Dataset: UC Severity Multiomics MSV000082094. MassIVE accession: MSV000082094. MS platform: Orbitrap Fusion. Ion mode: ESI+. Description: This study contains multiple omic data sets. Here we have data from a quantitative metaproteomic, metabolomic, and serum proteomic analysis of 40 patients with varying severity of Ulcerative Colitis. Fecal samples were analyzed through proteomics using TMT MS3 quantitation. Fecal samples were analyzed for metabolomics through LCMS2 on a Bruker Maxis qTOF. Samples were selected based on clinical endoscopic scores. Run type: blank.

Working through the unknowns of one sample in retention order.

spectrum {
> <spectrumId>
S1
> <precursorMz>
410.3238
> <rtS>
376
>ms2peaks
357.275  999 C24H37O2+ (2 H2O + NH3 lost)
215.177  422 C16H23+
149.130  306
247.167  305
358.279  305
135.117  296 C10H15+
133.099  289
147.116  277 C11H15+
107.085  270 C8H11+
175.147  255 C13H19+
}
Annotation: [M+NH4]+ of C24H40O4; probably Deoxycholic acid, CC(CCC(=O)O)C1CCC2C3CCC4CC(O)CCC4(C)C3CC(O)C12C or a near isomer.
Possible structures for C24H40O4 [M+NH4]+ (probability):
  Deoxycholic acid, CC(CCC(=O)O)C1CCC2C3CCC4CC(O)CCC4(C)C3CC(O)C12C (0.28)
  Hyodeoxycholic acid, CC(CCC(=O)O)C1CCC2C3CC(O)C4CC(O)CCC4(C)C3CCC12C (0.12)
  ChenoDeoxyCholic acid, CC(CCC(=O)O)C1CCC2C3C(O)CC4CC(O)CCC4(C)C3CCC12C (0.08)
  3beta,4beta-Dihydroxy-5beta-cholan-24-oic acid, CC(CCC(=O)O)C1CCC2C3CCC4C(O)C(O)CCC4(C)C3CCC12C (0.07)
  CC(CCC(=O)O)C1CCC2C3CCC4CCC(O)C(O)C4(C)C3CCC12C (0.05)
  not listed (0.40)

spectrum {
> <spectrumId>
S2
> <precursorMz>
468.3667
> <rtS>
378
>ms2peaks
397.307  999 C27H41O2+ (H9NO3 lost)
227.180  376 C17H23+
398.316  319 C27H42O2+•
199.146  278 C15H19+
145.103  253
213.163  173 C16H21+
147.112  137
173.133  118
159.114  109
287.202  96
}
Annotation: [M+NH4]+ of C27H46O5; a weak lead is trihydroxycholestanoic acid, CC(CCCC(C)C1CCC2C3C(O)CC4CC(O)CCC4(C)C3CC(O)C12C)C(=O)O or something close to it.
Possible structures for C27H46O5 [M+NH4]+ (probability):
  trihydroxycholestanoic acid, CC(CCCC(C)C1CCC2C3C(O)CC4CC(O)CCC4(C)C3CC(O)C12C)C(=O)O (0.15)
  3alpha,7alpha,12alpha,24-tetrahydroxy-5beta-cholestan-26-al, CC(C=O)C(O)CCC(C)C1CCC2C3C(O)CC4CC(O)CCC4(C)C3CC(O)C12C (0.04)
  CCCOC(=O)CCC(C)C1CCC2C3C(O)CC4CC(O)CCC4(C)C3CC(O)C12C (0.04)
  CC(C)OC(=O)CCC(C)C1CCC2C3C(O)CC4CC(O)CCC4(C)C3CC(O)C12C (0.03)
  not listed (0.74)

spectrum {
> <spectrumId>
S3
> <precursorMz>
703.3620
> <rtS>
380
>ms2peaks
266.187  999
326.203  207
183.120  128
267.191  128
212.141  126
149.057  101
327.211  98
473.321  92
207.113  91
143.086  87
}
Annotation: Fragments with one fitting formula: 143.086 C11H11+.

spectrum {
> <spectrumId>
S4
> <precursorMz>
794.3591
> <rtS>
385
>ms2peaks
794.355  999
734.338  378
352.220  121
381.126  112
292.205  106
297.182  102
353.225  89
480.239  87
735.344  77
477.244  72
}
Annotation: Losses from the precursor: C2H4O2 to 734.338.

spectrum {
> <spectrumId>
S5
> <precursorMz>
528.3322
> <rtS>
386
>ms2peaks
492.312  999 C31H42NO4+ (2 H2O lost)
339.270  816
236.091  720 C12H14NO4+
321.256  377 C24H33+
493.316  299
229.159  268 C16H21O+
201.162  243 C15H21+
229.196  227 C17H25+
154.049  219 C7H8NO3+
211.150  207
}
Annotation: Best ion formula, uncertain: C31H46NO6+. A better scan would help confirm this.

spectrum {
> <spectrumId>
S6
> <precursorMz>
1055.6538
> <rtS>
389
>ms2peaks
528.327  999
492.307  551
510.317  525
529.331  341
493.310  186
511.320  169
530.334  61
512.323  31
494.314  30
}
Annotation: Best ion formula, uncertain: C62H91N2O12+.

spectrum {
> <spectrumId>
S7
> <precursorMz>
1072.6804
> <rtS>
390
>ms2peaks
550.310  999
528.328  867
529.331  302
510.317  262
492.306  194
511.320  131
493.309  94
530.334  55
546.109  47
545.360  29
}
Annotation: Best ion formula, uncertain: C62H94N3O12+. Another ion of the same compound would help confirm this. Much of the strong signal is not assigned to this ion.

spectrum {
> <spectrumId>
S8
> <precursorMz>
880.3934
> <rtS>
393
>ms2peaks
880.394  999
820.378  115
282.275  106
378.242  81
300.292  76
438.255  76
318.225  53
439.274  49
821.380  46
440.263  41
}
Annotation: Losses from the precursor: C2H4O2 to 820.378.

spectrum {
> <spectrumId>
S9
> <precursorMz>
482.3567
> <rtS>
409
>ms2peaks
184.072  999 C5H15NO4P+
104.107  760 C5H14NO+
124.998  156 C2H6O4P+
105.111  116
339.286  109 C21H39O3+
86.096  86 C5H12N+
185.075  61
98.986  46
421.207  43
191.053  32
}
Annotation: Probably LPC O-16:0, C24H52NO6P, as [M+H]+.

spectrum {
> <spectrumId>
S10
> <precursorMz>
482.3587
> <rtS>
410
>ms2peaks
184.072  999 C5H15NO4P+
104.107  928 C5H14NO+
125.001  204 C2H6O4P+
482.355  113 C24H53NO6P+ (precursor)
86.096  101 C5H12N+
105.110  60
185.077  50
98.984  22
181.024  21
}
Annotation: Probably LPC O-16:0, C24H52NO6P, as [M+H]+.

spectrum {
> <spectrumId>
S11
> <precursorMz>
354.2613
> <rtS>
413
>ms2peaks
182.117  999 C10H16NO2+
200.127  635 C10H18NO3+
109.103  184
137.094  154
154.123  147 C9H16NO+
136.112  142 C9H14N+
165.092  136 C10H13O2+
119.083  92
312.255  75
224.129  56
}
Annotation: The ion is C20H36NO4+. A better scan would help confirm this.

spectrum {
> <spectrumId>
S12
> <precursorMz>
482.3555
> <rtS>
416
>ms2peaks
184.073  999 C5H15NO4P+
104.107  753 C5H14NO+
125.000  315 C2H6O4P+
86.098  169
181.024  113 C5H10O5P+
482.358  90 C24H53NO6P+ (precursor)
480.341  83
240.101  73
313.270  48 C19H37O3+
185.076  36
}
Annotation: Probably LPC O-16:0, C24H52NO6P, as [M+H]+.

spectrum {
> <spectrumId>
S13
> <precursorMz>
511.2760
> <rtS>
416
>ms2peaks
493.267  999 C29H37N2O5+ (H2O lost)
475.257  503 C29H35N2O4+ (2 H2O lost)
184.072  282 C9H12O4+•
494.268  237
476.257  189
511.278  99 C29H39N2O6+ (precursor)
104.105  68
171.115  66 C13H15+
327.291  65
495.269  56
}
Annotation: Likely formula C29H38N2O6 ([M+H]+, ion C29H39N2O6+).

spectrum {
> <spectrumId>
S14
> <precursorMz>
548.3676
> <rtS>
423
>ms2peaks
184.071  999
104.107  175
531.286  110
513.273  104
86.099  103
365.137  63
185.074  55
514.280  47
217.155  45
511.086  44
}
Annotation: The ion is C28H55NO7P+.

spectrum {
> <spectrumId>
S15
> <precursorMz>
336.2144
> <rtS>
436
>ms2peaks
136.039  999 C7H6NO2+
108.044  183 C6H6NO+
110.062  178
154.050  106 C7H8NO3+
183.178  81
136.117  73
318.208  73
109.032  69
109.105  69
97.056  62
}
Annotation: [M+H]+ of C19H29NO4; a weak lead is 5-(dodecanoylamino)-2-hydroxybenzoic acid, CCCCCCCCCCCC(=O)Nc1ccc(O)c(C(=O)O)c1 or something close to it. A better scan would help confirm this.
Possible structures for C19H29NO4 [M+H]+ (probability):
  5-(dodecanoylamino)-2-hydroxybenzoic acid, CCCCCCCCCCCC(=O)Nc1ccc(O)c(C(=O)O)c1 (0.69)
  not listed (0.31)
